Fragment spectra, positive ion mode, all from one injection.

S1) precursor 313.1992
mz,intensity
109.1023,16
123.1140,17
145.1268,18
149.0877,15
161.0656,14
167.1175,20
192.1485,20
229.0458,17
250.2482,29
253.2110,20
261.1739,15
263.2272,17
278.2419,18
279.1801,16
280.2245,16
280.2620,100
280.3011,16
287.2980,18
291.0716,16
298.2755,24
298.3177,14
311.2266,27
Best ion formula, uncertain: C17H29O5+. Another ion of the same compound would help confirm this. Some main peaks are unassigned, so the spectrum may be mixed. RT 4.9 min.

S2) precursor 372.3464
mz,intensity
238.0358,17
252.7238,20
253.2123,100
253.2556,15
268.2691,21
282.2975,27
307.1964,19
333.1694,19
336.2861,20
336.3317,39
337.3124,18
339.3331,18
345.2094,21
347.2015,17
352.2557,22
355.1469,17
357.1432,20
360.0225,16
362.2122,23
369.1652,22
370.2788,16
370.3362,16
Best ion formula, uncertain: C22H46NO3+. A better scan would help confirm this. Some main peaks are unassigned, so the spectrum may be mixed. RT 6.0 min.

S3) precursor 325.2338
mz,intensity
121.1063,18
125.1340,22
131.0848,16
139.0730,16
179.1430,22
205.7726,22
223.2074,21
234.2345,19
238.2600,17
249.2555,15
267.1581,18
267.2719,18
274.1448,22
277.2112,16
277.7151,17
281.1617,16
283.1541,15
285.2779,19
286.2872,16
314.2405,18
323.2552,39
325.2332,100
Best ion formula, uncertain: C17H34NaO4+. Another ion of the same compound would help confirm this. RT 6.7 min.

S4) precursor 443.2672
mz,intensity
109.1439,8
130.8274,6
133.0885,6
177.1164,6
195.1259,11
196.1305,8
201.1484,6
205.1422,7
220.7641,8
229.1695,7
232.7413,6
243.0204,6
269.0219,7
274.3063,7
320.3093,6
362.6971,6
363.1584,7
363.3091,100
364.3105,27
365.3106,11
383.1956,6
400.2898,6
Best ion formula, uncertain: C20H43O8S+. RT 6.5 min.
Assigned peaks: 363.3091 C20H43O5+; 205.1422 C10H21O4+; 201.1484 C11H21O3+
Chance of each structure for C20H42O8S [M+H]+: CCCCCCCCCCCCOCCOCCOCCOCCOS(=O)(=O)O (38%); CCCCCCCCCCOCCOCCOCCOCC(CC)OS(=O)(=O)O (3%); CCCCCCCCCCOCCOCCOCCOCCCCOS(=O)(=O)O (3%); not listed (56%)

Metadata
Organism: Homo sapiens
Mass spectrometer: maXis
Study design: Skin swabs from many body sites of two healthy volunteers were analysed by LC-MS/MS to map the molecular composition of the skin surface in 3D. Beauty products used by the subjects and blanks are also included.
Clinical group: healthy
Material: skin swab
Extract: ethanol-water (1:1)
Method: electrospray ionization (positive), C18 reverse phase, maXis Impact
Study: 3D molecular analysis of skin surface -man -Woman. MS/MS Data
